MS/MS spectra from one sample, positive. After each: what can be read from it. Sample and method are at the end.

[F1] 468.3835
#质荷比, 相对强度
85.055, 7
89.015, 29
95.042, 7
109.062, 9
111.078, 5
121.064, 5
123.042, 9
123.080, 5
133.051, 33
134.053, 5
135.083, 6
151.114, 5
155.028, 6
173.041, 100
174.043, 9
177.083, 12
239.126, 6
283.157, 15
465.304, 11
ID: Fragments with one fitting formula: 133.051 C6H5N4+, 123.080 C8H11O+, 121.064 C8H9O+. Formula: undetermined. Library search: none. Observed at 3.6 min.

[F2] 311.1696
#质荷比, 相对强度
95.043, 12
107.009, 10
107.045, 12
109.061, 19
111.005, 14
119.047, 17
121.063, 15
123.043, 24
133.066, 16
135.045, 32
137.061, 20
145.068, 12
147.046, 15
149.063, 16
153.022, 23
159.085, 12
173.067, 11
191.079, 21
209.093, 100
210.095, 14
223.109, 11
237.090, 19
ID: Formula: undetermined. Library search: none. Observed at 3.1 min.

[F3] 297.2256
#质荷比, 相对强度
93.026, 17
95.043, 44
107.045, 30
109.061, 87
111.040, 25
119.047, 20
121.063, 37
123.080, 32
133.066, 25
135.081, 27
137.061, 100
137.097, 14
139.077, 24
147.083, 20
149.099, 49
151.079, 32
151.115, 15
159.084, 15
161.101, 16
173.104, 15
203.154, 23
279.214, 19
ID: Losses from the precursor: H2O to 279.214. Fragments with one fitting formula: 123.080 C8H11O+. Formula: undetermined. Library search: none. Observed at 3.4 min.

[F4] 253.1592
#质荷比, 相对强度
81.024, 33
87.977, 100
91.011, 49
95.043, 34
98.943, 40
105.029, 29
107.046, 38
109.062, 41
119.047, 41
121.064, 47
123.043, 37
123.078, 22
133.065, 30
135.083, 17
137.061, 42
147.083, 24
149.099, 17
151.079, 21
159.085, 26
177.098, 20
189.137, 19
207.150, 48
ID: Formula: undetermined. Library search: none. Observed at 3.1 min.

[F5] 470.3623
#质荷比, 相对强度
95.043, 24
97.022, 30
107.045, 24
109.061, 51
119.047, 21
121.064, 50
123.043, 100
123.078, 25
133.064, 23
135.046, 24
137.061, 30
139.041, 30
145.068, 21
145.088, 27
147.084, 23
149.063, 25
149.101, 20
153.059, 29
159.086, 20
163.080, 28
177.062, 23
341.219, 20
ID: Formula: undetermined. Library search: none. Observed at 3.2 min.

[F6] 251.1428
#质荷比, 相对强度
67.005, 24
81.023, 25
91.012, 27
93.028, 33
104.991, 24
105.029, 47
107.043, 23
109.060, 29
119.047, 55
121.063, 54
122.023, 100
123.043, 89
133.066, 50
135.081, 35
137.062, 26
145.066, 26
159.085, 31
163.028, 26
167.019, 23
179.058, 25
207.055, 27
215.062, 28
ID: Fragments with one fitting formula: 135.081 C9H11O+. Formula: undetermined. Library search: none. Observed at 3.3 min.

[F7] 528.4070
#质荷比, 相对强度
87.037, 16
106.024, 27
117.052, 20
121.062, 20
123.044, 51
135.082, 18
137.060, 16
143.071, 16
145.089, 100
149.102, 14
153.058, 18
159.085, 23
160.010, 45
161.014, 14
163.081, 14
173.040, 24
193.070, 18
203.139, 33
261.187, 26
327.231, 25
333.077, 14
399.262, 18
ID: Fragments with one fitting formula: 143.071 C7H11O3+. Formula: undetermined. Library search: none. Observed at 3.3 min.

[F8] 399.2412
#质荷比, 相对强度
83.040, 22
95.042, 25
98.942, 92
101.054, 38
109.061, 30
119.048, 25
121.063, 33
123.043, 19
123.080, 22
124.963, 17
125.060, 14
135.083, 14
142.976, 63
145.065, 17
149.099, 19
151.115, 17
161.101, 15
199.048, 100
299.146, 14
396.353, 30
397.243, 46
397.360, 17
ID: Fragments with one fitting formula: 125.060 C7H9O2+, 123.080 C8H11O+. Formula: undetermined. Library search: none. Observed at 3.5 min.

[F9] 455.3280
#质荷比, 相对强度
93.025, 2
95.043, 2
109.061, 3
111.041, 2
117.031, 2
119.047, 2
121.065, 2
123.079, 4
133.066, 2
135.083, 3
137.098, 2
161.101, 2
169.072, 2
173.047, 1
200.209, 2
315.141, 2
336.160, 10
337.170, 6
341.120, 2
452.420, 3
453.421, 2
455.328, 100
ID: Fragments with one fitting formula: 169.072 C6H9N4O2+, 121.065 C8H9O+. Formula: undetermined. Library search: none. Observed at 4.1 min.

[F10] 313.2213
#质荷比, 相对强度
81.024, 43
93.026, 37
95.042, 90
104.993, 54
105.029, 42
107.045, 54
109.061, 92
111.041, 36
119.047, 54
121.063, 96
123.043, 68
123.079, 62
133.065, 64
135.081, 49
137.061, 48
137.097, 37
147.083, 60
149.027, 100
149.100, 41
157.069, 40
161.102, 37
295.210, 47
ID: Losses from the precursor: H2O to 295.210. Formula: undetermined. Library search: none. Observed at 3.3 min.

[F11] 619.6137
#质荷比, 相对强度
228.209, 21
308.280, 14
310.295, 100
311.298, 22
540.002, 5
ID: Likely inorganic or metal-containing ion. A better scan would help confirm this. (p = 0.78). Observed at 4.1 min.

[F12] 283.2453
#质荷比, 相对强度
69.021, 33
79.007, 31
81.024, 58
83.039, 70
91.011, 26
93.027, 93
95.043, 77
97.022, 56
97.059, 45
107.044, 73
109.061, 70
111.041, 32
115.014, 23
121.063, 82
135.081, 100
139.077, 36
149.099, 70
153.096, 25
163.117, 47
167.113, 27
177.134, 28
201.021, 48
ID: Formula: undetermined. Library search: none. Observed at 3.6 min.

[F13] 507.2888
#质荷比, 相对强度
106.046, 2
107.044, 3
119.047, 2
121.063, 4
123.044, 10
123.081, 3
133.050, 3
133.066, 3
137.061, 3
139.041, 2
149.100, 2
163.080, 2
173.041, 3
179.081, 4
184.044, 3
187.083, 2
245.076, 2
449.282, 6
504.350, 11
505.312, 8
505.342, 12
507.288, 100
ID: Fragments with one fitting formula: 133.050 C5H9O4+, 123.081 C8H11O+. Formula: undetermined. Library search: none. Observed at 3.5 min.

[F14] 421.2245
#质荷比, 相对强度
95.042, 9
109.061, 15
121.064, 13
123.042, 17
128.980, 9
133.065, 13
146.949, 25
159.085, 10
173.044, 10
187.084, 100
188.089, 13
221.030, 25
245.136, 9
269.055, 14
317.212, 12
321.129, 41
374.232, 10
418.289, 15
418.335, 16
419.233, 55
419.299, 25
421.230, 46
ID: Formula: undetermined. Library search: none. Observed at 3.5 min.

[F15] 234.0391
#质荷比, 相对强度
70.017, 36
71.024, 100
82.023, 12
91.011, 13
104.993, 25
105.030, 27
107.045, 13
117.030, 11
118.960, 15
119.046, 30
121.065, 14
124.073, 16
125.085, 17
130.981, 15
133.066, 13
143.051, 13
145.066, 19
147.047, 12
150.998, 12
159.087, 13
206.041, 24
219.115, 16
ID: Fragments with one fitting formula: 71.024 C2H3N2O+. Formula: undetermined. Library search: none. Observed at 3.1 min.

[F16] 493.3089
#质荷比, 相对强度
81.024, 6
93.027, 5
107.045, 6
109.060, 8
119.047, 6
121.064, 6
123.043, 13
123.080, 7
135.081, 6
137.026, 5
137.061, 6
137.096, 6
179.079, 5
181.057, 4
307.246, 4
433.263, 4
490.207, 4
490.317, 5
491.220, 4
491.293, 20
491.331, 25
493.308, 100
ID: Fragments with one fitting formula: 137.096 C9H13O+, 135.081 C9H11O+, 123.080 C8H11O+, 121.064 C8H9O+. Formula: undetermined. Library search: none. Observed at 3.5 min.

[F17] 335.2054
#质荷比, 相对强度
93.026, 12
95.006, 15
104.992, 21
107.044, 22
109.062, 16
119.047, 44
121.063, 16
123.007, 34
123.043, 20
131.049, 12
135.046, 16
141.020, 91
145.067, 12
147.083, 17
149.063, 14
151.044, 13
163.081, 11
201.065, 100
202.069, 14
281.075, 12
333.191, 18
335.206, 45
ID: Formula: undetermined. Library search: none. Observed at 3.2 min.

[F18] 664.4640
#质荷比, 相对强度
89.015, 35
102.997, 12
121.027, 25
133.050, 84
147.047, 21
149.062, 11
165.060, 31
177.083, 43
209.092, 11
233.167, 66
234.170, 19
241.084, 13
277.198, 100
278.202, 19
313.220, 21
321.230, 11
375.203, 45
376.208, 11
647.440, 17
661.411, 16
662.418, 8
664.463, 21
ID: Formula: undetermined. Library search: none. Observed at 3.5 min.

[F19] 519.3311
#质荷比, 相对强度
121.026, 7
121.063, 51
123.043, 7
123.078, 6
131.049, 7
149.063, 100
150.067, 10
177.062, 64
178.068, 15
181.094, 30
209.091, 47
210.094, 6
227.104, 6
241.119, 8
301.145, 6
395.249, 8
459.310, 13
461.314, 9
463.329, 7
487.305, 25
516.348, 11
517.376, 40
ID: Losses from the precursor: CH4O to 487.305, C2H4O2 to 459.310. Formula: undetermined. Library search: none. Observed at 3.9 min.

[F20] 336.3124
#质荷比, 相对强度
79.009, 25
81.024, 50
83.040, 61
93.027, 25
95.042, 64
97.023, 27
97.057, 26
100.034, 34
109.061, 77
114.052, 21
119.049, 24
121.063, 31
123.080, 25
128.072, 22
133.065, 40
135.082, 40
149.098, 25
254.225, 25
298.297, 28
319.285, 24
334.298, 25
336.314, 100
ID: Losses from the precursor: NH3 to 319.285. Fragments with one fitting formula: 119.049 C8H7O+. Formula: undetermined. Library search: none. Observed at 4.2 min.

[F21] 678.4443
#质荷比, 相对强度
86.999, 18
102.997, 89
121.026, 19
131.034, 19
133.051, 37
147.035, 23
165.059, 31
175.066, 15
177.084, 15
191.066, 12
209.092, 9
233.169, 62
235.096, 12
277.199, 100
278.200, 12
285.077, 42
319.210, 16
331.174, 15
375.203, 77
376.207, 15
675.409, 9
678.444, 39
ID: Fragments with one fitting formula: 133.051 C6H5N4+, 131.034 C5H7O4+. Formula: undetermined. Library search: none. Observed at 3.5 min.

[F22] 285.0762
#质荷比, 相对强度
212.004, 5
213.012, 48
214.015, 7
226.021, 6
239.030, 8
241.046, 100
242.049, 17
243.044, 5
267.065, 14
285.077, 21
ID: Tentative composition C16H13O5+. A better scan would help confirm this. Much of the strong signal is not assigned to this ion. Observed at 3.3 min.

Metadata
Source: Pseudo-nitzschia multistriata
Instrument: impact HD
Study design: and exo-metabolomes of different Pseudo-nitzschia multistriata diatom strains were profiled by LC-MS/MS. Cell pellets (endometabolome) and culture medium extracts (exometabolome) from many strains were analysed, together with medium blanks and QC runs.
Material: culture supernatant (exometabolome)
Extract: methanol; C18 solid phase extraction
Study: Pseudo-nitzschia multistriata
Keywords: Pseudo-nitzschia, Natural Products, Endometabolome, Exometabolome
